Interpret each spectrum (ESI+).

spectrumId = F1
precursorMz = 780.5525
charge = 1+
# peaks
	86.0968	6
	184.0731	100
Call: Ion formula probably C42H80NNaO8P+. Another ion of the same compound would help confirm this. Confidence 0.84. It comes off at 774 s. Collision energy 30.
Peaks:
- 86.0968: C5H12N+

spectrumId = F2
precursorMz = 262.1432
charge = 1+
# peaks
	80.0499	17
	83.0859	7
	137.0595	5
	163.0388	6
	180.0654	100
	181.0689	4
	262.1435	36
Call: Ion formula probably C15H20NO3+. Class: Benzene and substituted derivatives. Confidence 0.87. It comes off at 784 s. Collision energy 30.
Peaks:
- 262.1435: C15H20NO3+ (precursor)
- 180.0654: C9H10NO3+
- 163.0388: C9H7O3+
- 137.0595: C8H9O2+
- 83.0859: C6H11+
- 80.0499: C5H6N+

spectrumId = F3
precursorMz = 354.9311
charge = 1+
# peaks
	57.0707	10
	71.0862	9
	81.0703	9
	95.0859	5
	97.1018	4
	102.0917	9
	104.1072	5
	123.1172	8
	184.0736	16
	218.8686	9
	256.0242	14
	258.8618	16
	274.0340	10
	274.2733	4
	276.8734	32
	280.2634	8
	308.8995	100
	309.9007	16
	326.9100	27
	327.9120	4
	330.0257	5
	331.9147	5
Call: Reads as inorganic or metal-containing ion. Confidence 0.80. It comes off at 779 s. Collision energy 30.

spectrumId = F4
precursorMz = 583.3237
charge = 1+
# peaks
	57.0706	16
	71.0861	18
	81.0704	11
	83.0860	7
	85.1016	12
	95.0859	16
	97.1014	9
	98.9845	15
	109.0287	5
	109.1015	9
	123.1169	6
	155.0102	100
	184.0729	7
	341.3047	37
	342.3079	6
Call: Likely the lipid LPI 18:0 (C27H53O12P, [M+H-H2O]+). Confidence 0.83. It comes off at 787 s. Collision energy 30.
Peaks:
- 341.3047: C21H41O3+
- 155.0102: C3H8O5P+
- 123.1169: C9H15+
- 109.1015: C8H13+
- 109.0287: C6H5O2+
- 98.9845: H4O4P+
- 97.1014: C7H13+
- 95.0859: C7H11+
- 85.1016: C6H13+
- 83.0860: C6H11+
- 81.0704: C6H9+
- 71.0861: C5H11+
- 57.0706: C4H9+

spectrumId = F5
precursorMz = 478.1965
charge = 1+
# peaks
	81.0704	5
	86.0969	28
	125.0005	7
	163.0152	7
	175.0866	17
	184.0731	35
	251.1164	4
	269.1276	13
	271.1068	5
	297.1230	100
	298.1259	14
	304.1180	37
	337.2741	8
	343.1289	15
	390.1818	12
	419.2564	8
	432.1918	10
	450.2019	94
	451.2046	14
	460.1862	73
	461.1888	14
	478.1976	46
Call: Neutral losses: CH2O2 to 432.1918. By mass alone: 86.0969 C5H12N+. Candidate ion formulas, none certain: C22H34NNaO7P+ (83% of fragment height). It comes off at 784 s. Collision energy 30.

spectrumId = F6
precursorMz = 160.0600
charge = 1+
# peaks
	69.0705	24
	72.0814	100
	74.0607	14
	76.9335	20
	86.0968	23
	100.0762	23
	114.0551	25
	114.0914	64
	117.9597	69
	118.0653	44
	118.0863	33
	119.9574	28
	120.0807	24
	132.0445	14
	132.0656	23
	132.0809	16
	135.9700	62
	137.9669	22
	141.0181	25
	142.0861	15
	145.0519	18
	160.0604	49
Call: Ion formula probably C6H10NO4+. Some main peaks are unassigned, so the spectrum may be mixed. The spectrum may be mixed. It comes off at 786 s. Collision energy 30.

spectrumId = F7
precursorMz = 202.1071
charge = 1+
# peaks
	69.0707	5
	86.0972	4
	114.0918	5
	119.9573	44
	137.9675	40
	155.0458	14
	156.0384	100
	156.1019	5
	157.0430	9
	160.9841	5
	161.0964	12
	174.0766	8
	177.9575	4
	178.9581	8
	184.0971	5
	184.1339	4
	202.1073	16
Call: Ion formula probably C9H16NO4+. Some main peaks are unassigned, so the spectrum may be mixed. The spectrum may be mixed. It comes off at 780 s. Collision energy 30.

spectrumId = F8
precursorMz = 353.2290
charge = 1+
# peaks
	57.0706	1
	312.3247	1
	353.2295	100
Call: Ion formula C18H34NaO5+; adduct and structure open. Another ion of the same compound would help confirm this. It comes off at 786 s. Collision energy 30.

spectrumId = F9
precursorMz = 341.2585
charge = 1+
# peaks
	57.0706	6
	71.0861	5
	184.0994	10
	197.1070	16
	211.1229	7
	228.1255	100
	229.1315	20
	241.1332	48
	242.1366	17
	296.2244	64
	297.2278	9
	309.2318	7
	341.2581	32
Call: Likely formula C22H32N2O ([M+H]+, ion C22H33N2O+). Confidence 0.88. It comes off at 777 s. Collision energy 30.
Peaks:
- 341.2581: C22H33N2O+ (precursor)
- 296.2244: C20H28N2+•
- 241.1332: C15H17N2O+
- 228.1255: C14H16N2O+•
- 211.1229: C14H15N2+
- 197.1070: C13H13N2+
- 184.0994: C12H12N2+•
- 71.0861: C5H11+
- 57.0706: C4H9+

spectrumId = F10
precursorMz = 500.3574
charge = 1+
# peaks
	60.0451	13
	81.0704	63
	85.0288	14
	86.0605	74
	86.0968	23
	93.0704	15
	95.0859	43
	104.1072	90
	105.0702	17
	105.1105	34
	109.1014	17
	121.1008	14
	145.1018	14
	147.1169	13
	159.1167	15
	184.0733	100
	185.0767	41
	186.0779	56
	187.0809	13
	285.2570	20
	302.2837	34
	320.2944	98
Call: Neutral losses: C6H12O6 to 320.2944. By mass alone: 159.1167 C12H15+, 147.1169 C11H15+, 145.1018 C11H13+, 109.1014 C8H13+, 105.0702 C8H9+, 104.1072 C5H14NO+, 95.0859 C7H11+, 93.0704 C7H9+, 86.0968 C5H12N+, 86.0605 C4H8NO+, 85.0288 C4H5O2+, 81.0704 C6H9+. Commonly read as 104.1072 (choline), though other structures fit. It comes off at 776 s. Collision energy 30.

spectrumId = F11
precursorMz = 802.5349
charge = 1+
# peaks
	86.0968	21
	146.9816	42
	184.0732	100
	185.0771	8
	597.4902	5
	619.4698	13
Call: Ion formula probably C44H78NNaO8P+. Class: Glycerophospholipids. Confidence 0.87. It comes off at 780 s. Collision energy 30.
Peaks:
- 597.4902: C39H65O4+
- 146.9816: C2H5NaO4P+
- 86.0968: C5H12N+

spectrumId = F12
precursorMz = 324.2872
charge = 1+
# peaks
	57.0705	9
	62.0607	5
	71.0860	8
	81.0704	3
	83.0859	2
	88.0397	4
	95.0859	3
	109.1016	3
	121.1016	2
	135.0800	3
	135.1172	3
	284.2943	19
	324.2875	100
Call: Ion formula C18H39NNaO2+; adduct and structure open. Another ion of the same compound would help confirm this. Confidence 0.98. It comes off at 775 s. Collision energy 30.
Peaks:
- 324.2875: C18H39NNaO2+ (precursor)
- 135.1172: C10H15+
- 121.1016: C9H13+
- 109.1016: C8H13+
- 95.0859: C7H11+
- 83.0859: C6H11+
- 81.0704: C6H9+
- 71.0860: C5H11+
- 62.0607: C2H8NO+
- 57.0705: C4H9+

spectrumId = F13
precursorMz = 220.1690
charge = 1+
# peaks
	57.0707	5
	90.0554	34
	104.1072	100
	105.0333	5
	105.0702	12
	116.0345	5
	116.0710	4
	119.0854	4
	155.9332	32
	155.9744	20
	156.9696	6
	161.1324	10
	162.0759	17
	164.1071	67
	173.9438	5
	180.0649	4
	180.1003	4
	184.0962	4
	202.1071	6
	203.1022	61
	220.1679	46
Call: Neutral losses: C4H8 to 164.1071. By mass alone: 164.1071 C10H14NO+, 161.1324 C12H17+, 105.0702 C8H9+, 105.0333 C7H5O+, 104.1072 C5H14NO+. Commonly read as 104.1072 (choline), though other structures fit. It comes off at 788 s. Collision energy 30.

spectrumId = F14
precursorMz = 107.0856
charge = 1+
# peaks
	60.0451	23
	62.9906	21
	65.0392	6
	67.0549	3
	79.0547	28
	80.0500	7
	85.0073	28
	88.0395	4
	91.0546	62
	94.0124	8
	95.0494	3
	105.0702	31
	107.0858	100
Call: Ion formula C8H11+; adduct and structure open. It comes off at 787 s. Collision energy 30.

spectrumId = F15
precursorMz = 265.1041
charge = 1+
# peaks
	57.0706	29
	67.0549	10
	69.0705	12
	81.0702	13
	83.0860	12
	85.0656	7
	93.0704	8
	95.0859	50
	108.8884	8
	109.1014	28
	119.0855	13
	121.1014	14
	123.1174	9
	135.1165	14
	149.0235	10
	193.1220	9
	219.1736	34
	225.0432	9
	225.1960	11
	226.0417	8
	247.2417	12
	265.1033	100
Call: By mass alone: 123.1174 C9H15+, 121.1014 C9H13+, 119.0855 C9H11+, 109.1014 C8H13+, 95.0859 C7H11+, 93.0704 C7H9+, 83.0860 C6H11+, 81.0702 C6H9+, 69.0705 C5H9+, 67.0549 C5H7+. It comes off at 785 s. Collision energy 30.

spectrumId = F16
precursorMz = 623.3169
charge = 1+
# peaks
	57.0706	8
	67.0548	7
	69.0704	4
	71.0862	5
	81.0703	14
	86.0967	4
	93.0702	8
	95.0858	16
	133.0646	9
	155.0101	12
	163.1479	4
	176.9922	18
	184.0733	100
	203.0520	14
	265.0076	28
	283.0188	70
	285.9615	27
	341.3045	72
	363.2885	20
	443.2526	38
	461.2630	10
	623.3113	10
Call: By mass alone: 133.0646 C9H9O+, 95.0858 C7H11+, 93.0702 C7H9+, 81.0703 C6H9+, 67.0548 C5H7+. It comes off at 779 s. Collision energy 30.

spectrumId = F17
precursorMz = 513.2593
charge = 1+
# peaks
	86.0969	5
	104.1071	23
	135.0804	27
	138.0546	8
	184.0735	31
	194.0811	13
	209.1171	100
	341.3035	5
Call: By mass alone: 135.0804 C9H11O+, 104.1071 C5H14NO+, 86.0969 C5H12N+. Commonly read as 104.1071 (choline), though other structures fit. It comes off at 777 s. Collision energy 30.

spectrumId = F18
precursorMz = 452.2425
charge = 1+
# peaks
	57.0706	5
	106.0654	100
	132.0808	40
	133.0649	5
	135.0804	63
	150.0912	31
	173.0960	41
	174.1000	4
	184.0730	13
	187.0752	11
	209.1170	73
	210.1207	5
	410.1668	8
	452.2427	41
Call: By mass alone: 173.0960 C12H13O+, 150.0912 C9H12NO+, 135.0804 C9H11O+, 132.0808 C9H10N+, 106.0654 C7H8N+. Candidate ion formulas, none certain: C19H38N3O7S+ (86% of fragment height). It comes off at 782 s. Collision energy 30.

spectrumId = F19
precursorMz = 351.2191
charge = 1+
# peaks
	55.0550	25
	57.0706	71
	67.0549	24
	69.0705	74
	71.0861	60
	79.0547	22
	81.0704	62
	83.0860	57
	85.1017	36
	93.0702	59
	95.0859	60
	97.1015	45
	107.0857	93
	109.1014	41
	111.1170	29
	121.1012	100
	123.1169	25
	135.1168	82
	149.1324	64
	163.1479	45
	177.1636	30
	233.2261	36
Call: By mass alone: 163.1479 C12H19+, 149.1324 C11H17+, 135.1168 C10H15+, 123.1169 C9H15+, 121.1012 C9H13+, 111.1170 C8H15+, 109.1014 C8H13+, 107.0857 C8H11+, 97.1015 C7H13+, 95.0859 C7H11+, 93.0702 C7H9+, 85.1017 C6H13+, 83.0860 C6H11+, 81.0704 C6H9+, 79.0547 C6H7+, 71.0861 C5H11+, 69.0705 C5H9+, 67.0549 C5H7+. Candidate ion formulas, none certain: C20H32ClN2O+ (91% of fragment height); C17H35O5S+ (87% of fragment height). It comes off at 777 s. Collision energy 30.

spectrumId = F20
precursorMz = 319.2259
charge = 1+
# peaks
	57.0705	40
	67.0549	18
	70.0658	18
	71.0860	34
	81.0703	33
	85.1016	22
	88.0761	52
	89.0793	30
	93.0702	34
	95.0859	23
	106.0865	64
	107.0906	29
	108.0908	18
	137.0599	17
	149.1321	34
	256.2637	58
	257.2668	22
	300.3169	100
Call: By mass alone: 106.0865 C4H12NO2+, 95.0859 C7H11+, 93.0702 C7H9+, 88.0761 C4H10NO+, 85.1016 C6H13+, 81.0703 C6H9+, 71.0860 C5H11+, 70.0658 C4H8N+, 67.0549 C5H7+, 57.0705 C4H9+. Commonly read as 70.0658 (proline immonium), though other structures fit. The spectrum may be mixed. It comes off at 789 s. Collision energy 30.

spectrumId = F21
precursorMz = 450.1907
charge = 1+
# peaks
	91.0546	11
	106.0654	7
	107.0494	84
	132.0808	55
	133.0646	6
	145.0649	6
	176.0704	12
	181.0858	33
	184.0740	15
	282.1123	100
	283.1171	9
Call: Ion formula probably C26H28NO6+. Confidence 0.59. It comes off at 777 s. Collision energy 30.
Peaks:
- 282.1123: C17H16NO3+
- 184.0740: C9H12O4+•
- 181.0858: C10H13O3+
- 176.0704: C10H10NO2+
- 145.0649: C10H9O+
- 133.0646: C9H9O+
- 132.0808: C9H10N+
- 107.0494: C7H7O+
- 106.0654: C7H8N+
- 91.0546: C7H7+

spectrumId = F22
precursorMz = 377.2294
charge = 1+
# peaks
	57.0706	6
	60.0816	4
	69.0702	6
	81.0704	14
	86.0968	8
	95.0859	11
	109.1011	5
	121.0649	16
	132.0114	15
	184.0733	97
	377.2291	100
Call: By mass alone: 121.0649 C8H9O+, 109.1011 C8H13+, 95.0859 C7H11+, 86.0968 C5H12N+, 81.0704 C6H9+, 69.0702 C5H9+. It comes off at 780 s. Collision energy 30.

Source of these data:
Source: Mus musculus
MS platform: Thermo Q Exactive Orbitrap
Study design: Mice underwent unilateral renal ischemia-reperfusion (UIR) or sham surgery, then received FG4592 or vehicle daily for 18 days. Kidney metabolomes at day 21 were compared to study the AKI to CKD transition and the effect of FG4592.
Sample: method: positive mode; material: kidney; strain: C57BL/6; treatment: unilateral ischemia-reperfusion (UIR); time: day 21 after surgery
Data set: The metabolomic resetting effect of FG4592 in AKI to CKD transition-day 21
